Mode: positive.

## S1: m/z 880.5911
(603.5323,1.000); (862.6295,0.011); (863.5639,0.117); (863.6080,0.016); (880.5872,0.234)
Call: Tentative composition C45H87NO13P+. A better scan would help confirm this. It comes off at 5.7 min.

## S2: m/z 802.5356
(146.9844,0.009) [C4H4O4P+]; (184.0745,0.012); (444.2127,0.006) [C19H36NNaO7P+]; (444.2222,0.005); (597.4934,0.005); (619.4694,0.116); (683.4555,0.012); (703.5685,0.006); (743.4639,0.104) [C41H69NaO8P+ (C3H9N lost)]; (744.5369,0.008); (802.5373,1.000) [C44H78NNaO8P+ precursor]
Call: Probably PC 36:5, C44H78NO8P, as [M+Na]+. (p = 0.85). It comes off at 5.8 min.

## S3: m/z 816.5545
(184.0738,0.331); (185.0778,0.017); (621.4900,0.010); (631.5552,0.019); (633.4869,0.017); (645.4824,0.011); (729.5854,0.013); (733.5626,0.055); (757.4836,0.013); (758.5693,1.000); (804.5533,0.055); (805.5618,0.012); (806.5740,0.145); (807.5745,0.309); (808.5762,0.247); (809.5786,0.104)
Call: Tentative composition C45H80NNaO8P+. It comes off at 6.1 min.

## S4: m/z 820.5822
(162.9542,0.005); (184.0729,0.112) [C5H15NO4P+]; (732.5602,0.029); (733.5686,0.106) [C47H75NO5+•]; (761.4354,0.022); (761.4654,0.070); (817.9424,0.007); (817.9848,0.019); (820.5900,1.000) [C47H83NO8P+ precursor]
Call: Tentative composition C47H83NO8P+. (p = 0.85). It comes off at 6.2 min.

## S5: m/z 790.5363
(125.0000,0.028); (184.0736,1.000) [C5H15NO4P+]; (478.3334,0.027); (502.3239,0.029); (550.3282,0.062) [C30H49NO6P+]; (605.5518,0.194) [C39H73O4+]; (649.5221,0.869) [C43H69O4+]; (788.0724,0.037)
Call: Tentative composition C45H77NO8P+. Likely class: Glycerophospholipids. (p = 0.89). It comes off at 6.4 min.

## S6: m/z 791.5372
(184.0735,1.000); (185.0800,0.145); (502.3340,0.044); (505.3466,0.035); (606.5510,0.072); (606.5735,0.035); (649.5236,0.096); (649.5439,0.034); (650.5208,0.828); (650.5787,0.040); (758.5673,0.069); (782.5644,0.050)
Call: Tentative composition C45H77NO8P+. The selected precursor is its M+1 isotope peak. (p = 0.76). It comes off at 6.4 min.

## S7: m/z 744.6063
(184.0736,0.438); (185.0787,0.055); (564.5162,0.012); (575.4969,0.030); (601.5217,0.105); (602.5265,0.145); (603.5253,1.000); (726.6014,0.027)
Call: Tentative composition C42H84N2O6P+. The selected precursor is its M+1 isotope peak. (p = 0.51). It comes off at 6.4 min.

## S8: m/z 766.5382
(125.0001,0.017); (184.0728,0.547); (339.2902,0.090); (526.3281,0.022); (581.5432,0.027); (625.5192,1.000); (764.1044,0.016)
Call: Ion formula C43H77NO8P+; adduct and structure open. It comes off at 6.5 min.

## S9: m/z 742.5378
(184.0739,0.202) [C5H15NO4P+]; (601.5196,1.000) [C39H69O4+]
Call: Tentative composition C41H77NO8P+. Likely class: Glycerophospholipids. (p = 0.83). It comes off at 6.5 min.

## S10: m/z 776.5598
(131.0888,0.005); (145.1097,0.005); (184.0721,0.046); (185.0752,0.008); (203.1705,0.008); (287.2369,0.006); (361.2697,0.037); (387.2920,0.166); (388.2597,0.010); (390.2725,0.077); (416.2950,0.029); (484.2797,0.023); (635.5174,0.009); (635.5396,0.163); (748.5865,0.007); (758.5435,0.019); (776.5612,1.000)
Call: Ion formula C45H79NO7P+; adduct and structure open. A better scan would help confirm this. It comes off at 6.9 min.

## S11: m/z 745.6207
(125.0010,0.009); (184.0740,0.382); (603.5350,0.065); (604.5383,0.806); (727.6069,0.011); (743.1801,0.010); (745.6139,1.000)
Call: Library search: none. Candidate ion formulas, none certain: C42H86N2O6P+ (score 0.70, explains 90%). It comes off at 6.9 min.

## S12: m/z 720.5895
(86.0963,0.005); (124.9993,0.008); (184.0739,0.303) [C5H15NO4P+]; (579.5358,0.167) [C37H71O4+]; (720.5903,1.000) [C40H83NO7P+ precursor]
Call: Probably PC O-32:0, C40H82NO7P, as [M+H]+. (p = 0.85). It comes off at 7.1 min.

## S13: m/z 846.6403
(184.0721,0.156); (185.0783,0.006); (663.5499,0.027); (759.5586,0.006); (759.6118,0.011); (759.6467,0.011) [C48H88O4P+ (C2HNO3 lost)]; (787.5128,0.011); (787.5632,0.017) [C47H80O7P+ (C3H9N lost)]; (787.6005,0.017) [C48H84O6P+ (C2H5NO lost)]; (788.6086,0.144) [C48H85O6P+•]; (816.5924,0.006); (834.6282,0.033); (835.6040,0.006); (846.6357,1.000) [C50H89NO7P+ precursor]
Call: Tentative composition C50H89NO7P+. (p = 0.83). It comes off at 7.1 min.

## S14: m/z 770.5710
(184.0733,0.431) [C5H15NO4P+]; (407.3156,0.014); (629.5495,1.000) [C41H73O4+]
Call: Tentative composition C43H81NO8P+. (p = 0.82). It comes off at 7.2 min.

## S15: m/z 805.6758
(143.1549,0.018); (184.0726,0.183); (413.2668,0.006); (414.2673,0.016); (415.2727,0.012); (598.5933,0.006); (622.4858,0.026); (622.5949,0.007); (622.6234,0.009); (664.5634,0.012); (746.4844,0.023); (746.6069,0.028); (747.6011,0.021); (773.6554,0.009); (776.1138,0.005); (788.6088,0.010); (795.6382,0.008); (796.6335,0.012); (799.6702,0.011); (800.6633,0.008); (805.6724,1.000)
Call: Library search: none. No formula scored well. Mass differences fit C3H9N to 746.6069. Low-mass fragments fit 143.1549 C8H19N2+. It comes off at 7.5 min.

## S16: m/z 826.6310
(162.9559,0.043); (184.0728,1.000) [C9H12O4+•]; (185.0743,0.059); (628.6059,0.056) [C42H78NO2+]; (643.5104,0.130) [C37H72O6P+]; (646.6106,0.033); (766.5654,0.071); (767.4990,0.574); (767.5681,0.044); (768.5860,0.062); (808.6805,0.082)
Call: Tentative composition C47H89NO8P+. (p = 0.75). It comes off at 7.6 min.

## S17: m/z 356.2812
(57.0715,0.014); (73.0278,0.054) [C3H5O2+]; (73.0357,0.015); (88.1154,0.068); (89.0609,0.051); (121.0617,0.070); (133.0869,0.146); (147.1173,0.066) [C11H15+]; (153.0662,0.090); (165.0954,0.023); (227.1284,0.996) [C12H19O4+]; (239.1524,0.112) [C13H21NO3+•]; (283.1773,0.678); (339.2534,0.100) [C20H35O4+ (NH3 lost)]; (356.2824,1.000) [C20H38NO4+ precursor]
Call: [M+NH4]+ of C20H34O4; a weak lead is CC(C)(C)CC(C)(C)c1ccc(OCCOCCOCCO)cc1 or something close to it. (p = 0.52). It comes off at 7.6 min.
Possible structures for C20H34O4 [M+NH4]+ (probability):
- CC(C)(C)CC(C)(C)c1ccc(OCCOCCOCCO)cc1, p=0.40
- other, p=0.60

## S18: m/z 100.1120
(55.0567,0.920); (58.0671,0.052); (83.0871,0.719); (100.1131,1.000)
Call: Ion formula C6H14N+; adduct and structure open. A better scan would help confirm this. It comes off at 7.6 min.

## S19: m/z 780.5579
(184.0701,0.032); (307.2946,0.033); (361.2697,0.027); (389.3063,1.000) [C25H41O3+]; (392.2912,0.464) [C24H40O4+•]; (466.3195,0.028); (512.3143,0.039); (575.4979,0.061); (597.4856,0.219) [C32H70O7P+]; (639.5733,0.273) [C43H75O3+]; (721.4753,0.248); (721.5304,0.032); (762.5942,0.088)
Call: Tentative composition C44H79NO8P+. (p = 0.79). It comes off at 7.6 min.

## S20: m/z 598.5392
(135.1167,0.046) [C10H15+]; (299.2561,0.162); (299.2764,0.011); (313.2684,0.058); (313.2843,0.111); (325.2787,0.036); (327.2813,0.084); (339.2807,0.156); (339.3038,0.012); (563.5046,1.000) [C36H67O4+ (H2O + NH3 lost)]; (581.5160,0.135) [C36H69O5+ (NH3 lost)]; (598.5469,0.450) [C36H72NO5+ precursor]
Call: Ion C36H72NO5+, likely [M+NH4]+ of C36H68O5; structure open. A better scan would help confirm this. (p = 0.93). It comes off at 7.7 min.

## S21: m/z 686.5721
(95.0888,0.034); (135.1124,0.036); (145.1030,0.037); (173.1273,0.020); (213.1623,0.034); (295.2413,0.167) [C22H31+]; (313.2468,0.179); (339.2902,0.334) [C21H39O3+]; (339.3125,0.086); (365.3062,0.059) [C23H41O3+]; (387.2719,0.023); (387.3033,0.031); (651.5382,0.821) [C43H71O4+ (H2O + NH3 lost)]; (651.5811,0.020); (669.5397,0.936); (686.5752,1.000) [C43H76NO5+ precursor]
Call: Tentative composition C43H76NO5+. A better scan would help confirm this. (p = 0.88). It comes off at 7.7 min.

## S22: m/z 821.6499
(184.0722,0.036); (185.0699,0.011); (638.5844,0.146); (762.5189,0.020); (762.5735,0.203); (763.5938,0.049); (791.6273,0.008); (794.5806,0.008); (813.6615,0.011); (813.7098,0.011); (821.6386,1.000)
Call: Ion formula C46H91N2NaO6P+; adduct and structure open. A better scan would help confirm this. It comes off at 7.7 min.

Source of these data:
Run type: pooled QC
Method: QTOF positive mode
Project: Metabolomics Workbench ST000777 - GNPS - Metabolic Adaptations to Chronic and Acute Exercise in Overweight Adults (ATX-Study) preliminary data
